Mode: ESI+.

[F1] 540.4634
55.055  0.14 [C4H7+]
57.070  0.04 [C4H9+]
59.050  0.06 [C3H7O+]
67.055  0.05 [C5H7+]
71.049  0.06 [C4H7O+]
71.086  0.04 [C5H11+]
79.054  0.06 [C6H7+]
81.070  0.08 [C6H9+]
83.049  0.07 [C5H7O+]
83.086  0.09 [C6H11+]
85.065  0.36 [C5H9O+]
89.060  0.04
93.070  0.04
95.086  0.07 [C7H11+]
99.044  1.00 [C5H7O2+]
100.047  0.04
101.060  0.43 [C5H9O2+]
105.070  0.13 [C8H9+]
113.060  0.35 [C6H9O2+]
119.086  0.06 [C9H11+]
125.060  0.05 [C7H9O2+]
129.055  0.15 [C6H9O3+]
133.101  0.49 [C10H13+]
134.105  0.04
147.117  0.21 [C11H15+]
151.112  0.13 [C10H15O+]
157.101  0.15 [C12H13+]
165.128  0.11 [C11H17O+]
175.112  0.54 [C12H15O+]
176.115  0.06
193.122  0.72 [C12H17O2+]
194.126  0.07
211.133  0.76 [C12H19O3+]
212.136  0.11
227.201  0.07 [C14H27O2+]
447.347  0.05
Result: Best ion formula, uncertain: C32H62NO5+. Estimated probability 0.58. Observed at 6.2 min.

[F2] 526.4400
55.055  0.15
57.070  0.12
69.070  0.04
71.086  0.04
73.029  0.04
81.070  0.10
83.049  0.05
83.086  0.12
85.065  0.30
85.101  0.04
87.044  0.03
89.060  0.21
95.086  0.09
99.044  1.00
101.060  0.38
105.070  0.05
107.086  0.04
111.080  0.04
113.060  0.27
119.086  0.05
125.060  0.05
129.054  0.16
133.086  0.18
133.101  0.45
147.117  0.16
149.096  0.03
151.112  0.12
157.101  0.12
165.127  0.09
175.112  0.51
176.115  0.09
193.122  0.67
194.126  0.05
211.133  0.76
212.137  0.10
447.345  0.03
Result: By mass alone: 157.101 C12H13+, 147.117 C11H15+, 133.101 C10H13+, 133.086 C6H13O3+, 125.060 C7H9O2+, 119.086 C9H11+, 105.070 C8H9+, 95.086 C7H11+, 89.060 C4H9O2+, 85.065 C5H9O+, 83.086 C6H11+, 81.070 C6H9+, 57.070 C4H9+, 55.055 C4H7+. Observed at 6.0 min.

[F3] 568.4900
55.055  0.04
57.034  0.05 [C3H5O+]
57.070  0.21 [C4H9+]
59.050  0.07 [C3H7O+]
60.045  0.31 [C2H6NO+]
67.055  0.13 [C5H7+]
69.070  0.05 [C5H9+]
70.066  0.06 [C4H8N+]
71.086  0.19 [C5H11+]
73.029  0.05 [C3H5O2+]
81.070  0.24 [C6H9+]
83.086  0.13 [C6H11+]
85.101  0.14 [C6H13+]
87.044  0.05 [C4H7O2+]
89.060  0.25
95.086  0.22 [C7H11+]
97.101  0.06 [C7H13+]
99.044  0.20 [C5H7O2+]
109.101  0.15 [C8H13+]
123.116  0.04 [C9H15+]
133.086  0.19
133.101  0.05 [C10H13+]
177.112  0.04
193.122  0.04 [C12H17O2+]
254.284  0.05 [C17H36N+]
266.286  0.27 [C18H36N+]
282.279  0.16 [C18H36NO+]
284.295  1.00 [C18H38NO+]
285.298  0.09
302.305  0.08 [C18H40NO2+]
311.310  0.06
337.373  0.05
470.362  0.04
509.198  0.04
550.556  0.69
551.561  0.28
Result: Best ion formula, uncertain: C34H66NO5+. The call may need more than this one scan. Estimated probability 0.65. Observed at 6.2 min.
Possible structures for C34H65NO5 [M+H]+ (probability): CC(C)CCCCCCCCCCCC(=O)OC(CCCCCCCCCCCC(C)C)CC(=O)NCC(=O)O: 30%; not listed: 70%

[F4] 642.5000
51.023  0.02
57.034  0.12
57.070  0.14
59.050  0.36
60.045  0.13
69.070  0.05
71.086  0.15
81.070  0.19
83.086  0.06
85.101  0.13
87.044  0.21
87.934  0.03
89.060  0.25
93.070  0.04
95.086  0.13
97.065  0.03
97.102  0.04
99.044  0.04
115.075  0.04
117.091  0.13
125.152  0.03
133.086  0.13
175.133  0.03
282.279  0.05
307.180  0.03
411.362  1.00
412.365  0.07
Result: By mass alone: 95.086 C7H11+, 89.060 C4H9O2+, 87.044 C4H7O2+, 85.101 C6H13+, 83.086 C6H11+, 81.070 C6H9+, 71.086 C5H11+, 69.070 C5H9+, 60.045 C2H6NO+, 59.050 C3H7O+, 57.070 C4H9+, 57.034 C3H5O+. Observed at 6.1 min.

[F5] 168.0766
59.061  0.06 [C2H7N2+]
84.045  0.07 [C4H6NO+ loss of C3H4N2O]
84.946  0.06
85.040  0.20 [C3H5N2O+ loss of C4H5NO]
86.941  0.05
89.060  0.03
102.956  0.08
104.952  0.05
109.040  0.05 [C5H5N2O+ loss of C2H5NO]
110.060  0.04
111.081  0.03
116.972  0.05
118.967  0.04
124.087  0.08 [C6H10N3+ loss of CO2]
125.071  0.07 [C6H9N2O+ loss of HNCO]
125.082  0.43
125.091  0.06
125.972  0.12
126.055  0.08 [C6H8NO2+ loss of CH2N2]
126.066  0.52 [C5H8N3O+ loss of C2H2O]
127.050  0.11 [C5H7N2O2+ loss of C2H3N]
127.061  0.12
127.070  0.03
127.968  0.08
141.066  0.03
150.066  1.00 [C7H8N3O+ loss of H2O]
151.070  0.09
168.077  0.80 [C7H10N3O2+ (precursor)]
Result: C7H10N3O2+; most likely C7H9N3O2 as [M+H]+. No structure assigned. Estimated probability 0.86. Observed at 6.1 min.

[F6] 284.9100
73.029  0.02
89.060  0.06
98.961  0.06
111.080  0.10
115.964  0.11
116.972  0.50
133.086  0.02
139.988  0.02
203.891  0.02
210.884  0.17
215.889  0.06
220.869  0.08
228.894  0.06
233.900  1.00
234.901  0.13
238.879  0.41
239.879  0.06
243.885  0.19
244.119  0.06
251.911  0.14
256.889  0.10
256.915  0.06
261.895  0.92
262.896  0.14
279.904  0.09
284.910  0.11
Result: Likely inorganic or metal-containing ion. Estimated probability 0.80. Observed at 6.1 min.

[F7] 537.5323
111.080  0.02
281.295  0.32 [C18H37N2+]
282.278  1.00 [C18H36NO+]
283.282  0.20
299.062  0.02
299.305  0.30 [C18H39N2O+]
300.308  0.07
537.534  0.05 [C34H69N2O2+ (precursor)]
Result: [M+H]+ of C34H68N2O2; a weak lead is N-[2-(hexadecanoylamino)ethyl]hexadecanamide, CCCCCCCCCCCCCCCC(=O)NCCNC(=O)CCCCCCCCCCCCCCC or something close to it. Class: Fatty Acyls. Estimated probability 0.68. Observed at 6.1 min.
Possible structures for C34H68N2O2 [M+H]+ (probability): N-[2-(hexadecanoylamino)ethyl]hexadecanamide, CCCCCCCCCCCCCCCC(=O)NCCNC(=O)CCCCCCCCCCCCCCC: 68%; not listed: 32%

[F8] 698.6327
55.055  0.07 [C4H7+]
57.034  0.12 [C3H5O+]
57.070  0.14 [C4H9+]
59.050  0.33 [C3H7O+]
60.045  1.00 [C2H6NO+]
67.055  0.10 [C5H7+]
69.070  0.14 [C5H9+]
71.086  0.25 [C5H11+]
81.070  0.42 [C6H9+]
83.049  0.07 [C5H7O+]
83.086  0.12 [C6H11+]
85.028  0.07 [C4H5O2+]
89.060  0.08
93.070  0.12 [C7H9+]
95.086  0.46 [C7H11+]
97.101  0.23 [C7H13+]
107.085  0.09 [C8H11+]
109.101  0.13 [C8H13+]
115.075  0.07 [C6H11O2+]
119.086  0.23 [C9H11+]
121.101  0.09 [C9H13+]
123.116  0.08 [C9H15+]
133.101  0.07 [C10H13+]
147.117  0.07 [C11H15+]
161.013  0.06
163.112  0.08 [C11H15O+]
262.253  0.52 [C18H32N+]
264.270  0.09 [C18H34N+]
280.262  0.32 [C18H34NO+]
282.279  0.31 [C18H36NO+]
298.272  0.11 [C18H36NO2+]
343.417  0.06
474.297  0.06
479.523  0.06
680.628  0.28
681.634  0.13
Result: Tentatively the lipid Cer 42:1;O5 (C42H83NO6, [M+H]+). Estimated probability 0.70. Observed at 6.1 min.

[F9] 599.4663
71.086  0.02
81.070  0.13 [C6H9+]
95.086  0.03
107.049  0.03
157.101  0.03
411.362  1.00 [C29H47O+]
412.366  0.28
Result: C38H63O5+; most likely C38H62O5 as [M+H]+. No structure assigned. Class: Steroids and steroid derivatives. Estimated probability 0.79. Observed at 6.2 min.
Possible structures for C38H62O5 [M+H]+ (probability): CCC(CCC(C)C1CCC2C3C(=O)C=C4CC(OC(=O)CCCCCCCC(=O)O)CCC4(C)C3CCC12C)C(C)C (in silico): 13%; CCCCCCCCCCCCC=CC12C(=O)OC3(C)OC4(C)OC(=O)C(=CC1CCCCCCCCCCCC)C4C32: 6%; not listed: 81%

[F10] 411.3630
57.070  0.05 [C4H9+]
69.070  0.02 [C5H9+]
69.900  0.01
71.086  0.03 [C5H11+]
79.016  0.01
81.070  0.26 [C6H9+]
83.086  0.02 [C6H11+]
85.101  0.03 [C6H13+]
93.070  0.01 [C7H9+]
95.085  0.07 [C7H11+]
96.088  0.01
97.101  0.02 [C7H13+]
107.049  0.02 [C7H7O+]
107.086  0.01 [C8H11+]
109.101  0.03 [C8H13+]
121.101  0.02 [C9H13+]
135.117  0.01 [C10H15+]
145.101  0.02 [C11H13+]
149.132  0.01 [C11H17+]
157.101  0.06 [C12H13+]
159.117  0.02 [C12H15+]
209.058  0.01
399.662  0.01
411.362  1.00 [C29H47O+ (precursor)]
Result: [M+H]+ of C29H46O; best candidate, uncertain: Stigmasta-3,5-dien-7-one, CCC(CCC(C)C1CCC2C3C(=O)C=C4C=CCCC4(C)C3CCC12C)C(C)C. Class: Steroids and steroid derivatives. Estimated probability 0.51. Observed at 6.1 min.
Possible structures for C29H46O [M+H]+ (probability): Stigmasta-3,5-dien-7-one, CCC(CCC(C)C1CCC2C3C(=O)C=C4C=CCCC4(C)C3CCC12C)C(C)C: 51%; Stigmasta-4,6-dien-3-one, CCC(CCC(C)C1CCC2C3C=CC4=CC(=O)CCC4(C)C3CCC12C)C(C)C: 6%; CCC(CCC(C)C1CCC2C3CC(=O)C4=CC=CCC4(C)C3CCC12C)C(C)C: 5%; not listed: 38%

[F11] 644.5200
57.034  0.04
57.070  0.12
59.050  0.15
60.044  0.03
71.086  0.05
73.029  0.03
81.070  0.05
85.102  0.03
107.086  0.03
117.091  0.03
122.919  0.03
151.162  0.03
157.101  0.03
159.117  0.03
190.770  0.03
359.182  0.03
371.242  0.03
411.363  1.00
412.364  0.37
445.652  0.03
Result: By mass alone: 71.086 C5H11+, 59.050 C3H7O+, 57.070 C4H9+. Observed at 6.2 min.

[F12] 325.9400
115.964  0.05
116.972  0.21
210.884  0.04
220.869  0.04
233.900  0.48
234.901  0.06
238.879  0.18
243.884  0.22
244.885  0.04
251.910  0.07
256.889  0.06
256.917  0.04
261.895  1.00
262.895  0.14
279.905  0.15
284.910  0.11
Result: Likely inorganic or metal-containing ion. Estimated probability 0.80. Observed at 6.0 min.

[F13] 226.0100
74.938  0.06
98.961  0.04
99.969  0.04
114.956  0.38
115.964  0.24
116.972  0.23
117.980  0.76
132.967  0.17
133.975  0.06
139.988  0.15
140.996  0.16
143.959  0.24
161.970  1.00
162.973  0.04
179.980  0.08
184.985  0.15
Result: Likely inorganic or metal-containing ion. Estimated probability 0.80. Observed at 6.0 min.

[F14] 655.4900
57.070  0.10 [C4H9+]
59.050  0.03
67.055  0.03
71.086  0.04 [C5H11+]
81.070  0.22 [C6H9+]
83.086  0.05 [C6H11+]
85.101  0.03
87.044  0.05 [C4H7O2+]
89.060  0.12
93.070  0.03
95.086  0.05 [C7H11+]
97.101  0.05 [C7H13+]
107.086  0.04
109.101  0.03
119.085  0.03
121.101  0.03
133.086  0.04
147.117  0.03
147.812  0.02
149.097  0.04
157.101  0.04 [C12H13+]
225.818  0.03
411.362  1.00
411.413  0.05
412.365  0.33
Result: Best ion formula, uncertain: C39H68NaO6+. Observed at 6.1 min.

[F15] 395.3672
57.070  0.57 [C4H9+]
67.055  0.13 [C5H7+]
69.070  0.33 [C5H9+]
71.086  0.45 [C5H11+]
73.029  0.09
81.070  0.78 [C6H9+]
83.086  0.13 [C6H11+]
85.101  0.41 [C6H13+]
89.060  0.52
91.054  0.13 [C7H7+]
93.070  0.12 [C7H9+]
95.086  0.45 [C7H11+]
97.101  0.11 [C7H13+]
105.070  0.22 [C8H9+]
107.086  0.26 [C8H11+]
109.101  0.30 [C8H13+]
111.117  0.13 [C8H15+]
117.070  0.10 [C9H9+]
119.086  0.11 [C9H11+]
121.101  0.12 [C9H13+]
123.117  0.11 [C9H15+]
125.132  0.10 [C9H17+]
131.085  0.28 [C10H11+]
133.086  0.37
133.101  0.61 [C10H13+]
135.116  0.13 [C10H15+]
145.101  0.87 [C11H13+]
147.117  0.44 [C11H15+]
157.101  0.12 [C12H13+]
159.117  0.71 [C12H15+]
161.132  0.25 [C12H17+]
173.133  0.28 [C13H17+]
195.123  0.31
213.164  0.14 [C16H21+]
227.180  0.09 [C17H23+]
395.368  1.00 [C29H47+ (precursor)]
Result: C29H47+; most likely C29H50O2 as [M+H-2H2O]+. No structure assigned. Class: Steroids and steroid derivatives. Estimated probability 0.84. Observed at 6.1 min.

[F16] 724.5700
57.070  0.16 [C4H9+]
59.050  0.20 [C3H7O+]
71.086  0.14 [C5H11+]
79.054  0.04
81.070  0.13 [C6H9+]
83.086  0.04
85.101  0.05 [C6H13+]
87.044  0.24 [C4H7O2+]
89.060  0.17
95.049  0.04 [C6H7O+]
95.086  0.06 [C7H11+]
105.070  0.04 [C8H9+]
107.085  0.05 [C8H11+]
109.102  0.04
113.059  0.05 [C6H9O2+]
115.075  0.05 [C6H11O2+]
117.091  0.08 [C6H13O2+]
119.086  0.05 [C9H11+]
121.101  0.07 [C9H13+]
126.066  0.22
133.086  0.07
133.102  0.04
147.117  0.04 [C11H15+]
233.227  0.04 [C17H29+]
245.227  0.04
254.815  0.04
262.253  1.00 [C18H32N+]
263.256  0.14
278.899  0.04
280.262  0.05 [C18H34NO+]
337.319  0.04
411.362  0.14
544.510  0.06 [C36H66NO2+]
562.770  0.04
640.268  0.04
706.850  0.04
Result: Tentatively the lipid HexCer 36:3;O2 (C42H77NO8, [M+H]+). Estimated probability 0.61. Observed at 6.2 min.

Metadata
Sample origin: Homo sapiens
Mass spectrometer: Q Exactive
Extract: ethanol-water (9:1)
Time: day 2
Material: arm skin swab
Method: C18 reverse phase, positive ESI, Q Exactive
Tags: SEED, untargeted metabolomics, fecal
